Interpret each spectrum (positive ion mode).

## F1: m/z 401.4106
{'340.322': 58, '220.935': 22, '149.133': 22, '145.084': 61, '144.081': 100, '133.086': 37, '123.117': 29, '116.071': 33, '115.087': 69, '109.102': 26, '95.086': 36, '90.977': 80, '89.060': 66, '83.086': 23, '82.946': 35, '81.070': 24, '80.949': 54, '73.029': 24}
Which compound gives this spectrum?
Low-mass fragments fit 149.133 C11H17+, 144.081 C10H10N+, 133.086 C6H13O3+, 116.071 C5H10NO2+, 115.087 C5H11N2O+, 109.102 C8H13+, 95.086 C7H11+, 89.060 C4H9O2+, 83.086 C6H11+, 81.070 C6H9+, 73.029 C3H5O2+. Commonly read as 133.086 (polyethylene glycol unit), 89.060 (polyethylene glycol unit), though other structures fit. Observed at 351 s.

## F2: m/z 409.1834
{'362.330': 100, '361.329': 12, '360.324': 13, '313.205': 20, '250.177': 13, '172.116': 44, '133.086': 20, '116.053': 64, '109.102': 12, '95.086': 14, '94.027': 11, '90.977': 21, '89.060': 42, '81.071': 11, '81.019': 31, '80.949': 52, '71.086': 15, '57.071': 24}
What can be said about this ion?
Low-mass fragments fit 109.102 C8H13+, 95.086 C7H11+, 89.060 C4H9O2+, 81.071 C6H9+, 71.086 C5H11+, 57.071 C4H9+. Commonly read as 89.060 (polyethylene glycol unit), though other structures fit. Observed at 330 s.

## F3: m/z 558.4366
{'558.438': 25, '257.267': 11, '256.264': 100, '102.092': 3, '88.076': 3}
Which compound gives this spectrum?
Tentative formulas, best first: C31H60NO7+, score 0.74. Observed at 362 s.

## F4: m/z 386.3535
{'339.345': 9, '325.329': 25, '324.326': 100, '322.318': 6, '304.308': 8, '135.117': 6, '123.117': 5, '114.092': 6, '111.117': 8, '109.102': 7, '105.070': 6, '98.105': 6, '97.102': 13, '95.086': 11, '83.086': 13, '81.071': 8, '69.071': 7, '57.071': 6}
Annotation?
Low-mass fragments fit 135.117 C10H15+, 111.117 C8H15+, 109.102 C8H13+, 105.070 C8H9+, 97.102 C7H13+, 95.086 C7H11+, 83.086 C6H11+, 81.071 C6H9+, 69.071 C5H9+, 57.071 C4H9+. Observed at 348 s.

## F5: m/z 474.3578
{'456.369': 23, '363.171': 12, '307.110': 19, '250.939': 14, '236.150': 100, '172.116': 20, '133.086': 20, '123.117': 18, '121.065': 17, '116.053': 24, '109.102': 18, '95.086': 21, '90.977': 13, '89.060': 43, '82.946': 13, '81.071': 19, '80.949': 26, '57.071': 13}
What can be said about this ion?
Low-mass fragments fit 121.065 C8H9O+, 109.102 C8H13+, 95.086 C7H11+, 89.060 C4H9O2+, 81.071 C6H9+, 57.071 C4H9+. Commonly read as 89.060 (polyethylene glycol unit), though other structures fit. Observed at 360 s.

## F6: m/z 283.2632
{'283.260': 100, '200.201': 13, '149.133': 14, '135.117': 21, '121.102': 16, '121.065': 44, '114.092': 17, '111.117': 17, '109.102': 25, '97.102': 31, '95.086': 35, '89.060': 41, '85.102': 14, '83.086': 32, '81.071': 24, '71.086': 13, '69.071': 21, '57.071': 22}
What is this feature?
Low-mass fragments fit 111.117 C8H15+, 109.102 C8H13+, 97.102 C7H13+, 95.086 C7H11+, 89.060 C4H9O2+, 85.102 C6H13+, 83.086 C6H11+, 81.071 C6H9+, 71.086 C5H11+, 69.071 C5H9+, 57.071 C4H9+. Commonly read as 89.060 (polyethylene glycol unit), though other structures fit. Observed at 352 s.

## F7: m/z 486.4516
{'345.319': 8, '344.316': 56 "C20H42NO3+", '284.267': 5, '283.263': 42 "C18H35O2+", '220.935': 4, '107.967': 2, '106.087': 23 "C4H12NO2+", '90.977': 7, '89.079': 3, '89.060': 3, '88.076': 100 "C4H10NO+", '80.948': 8, '74.097': 2, '70.066': 4 "C4H8N+", '69.071': 3, '57.071': 5 "C4H9+"}
Identity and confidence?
Tentative composition C29H60NO4+. Estimated probability 0.51. Observed at 316 s.

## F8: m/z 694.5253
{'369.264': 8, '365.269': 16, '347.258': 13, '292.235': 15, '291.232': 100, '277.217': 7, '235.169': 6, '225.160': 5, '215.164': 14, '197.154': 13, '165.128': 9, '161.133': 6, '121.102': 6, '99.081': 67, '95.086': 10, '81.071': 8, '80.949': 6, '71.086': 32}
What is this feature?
Low-mass fragments fit 161.133 C12H17+, 121.102 C9H13+, 99.081 C6H11O+, 95.086 C7H11+, 81.071 C6H9+, 71.086 C5H11+. Observed at 389 s.

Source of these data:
Organism or sample type: Mus musculus
MS platform: Q Exactive Plus
Material: cells
Treatment: imidacloprid
Strain: Neuro-2a
Data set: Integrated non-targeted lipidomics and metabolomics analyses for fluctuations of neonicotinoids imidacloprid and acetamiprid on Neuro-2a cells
